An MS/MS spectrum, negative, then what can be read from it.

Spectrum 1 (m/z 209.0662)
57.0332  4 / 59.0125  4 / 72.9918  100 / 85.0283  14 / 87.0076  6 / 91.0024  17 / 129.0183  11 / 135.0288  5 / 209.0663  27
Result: Best ion formula, uncertain: C7H13O7-. Estimated probability 0.62. The spectrum may be mixed. RT = 473 s Collision energy 30.
Peaks: 209.0663 C7H13O7- precursor; 135.0288 C4H7O5- (C3H6O2 lost); 129.0183 C5H5O4- (C2H8O3 lost); 91.0024 C2H3O4-; 87.0076 C3H3O3-; 85.0283 C4H5O2-; 72.9918 C2HO3-

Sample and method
Sample origin: Arabidopsis thaliana
MS platform: Thermo Q Exactive HF hybrid Orbitrap
Method: HILIC amide, negative mode
Material: plant tissue
Title: Arabidopsis Nit1 knockout metabolomics
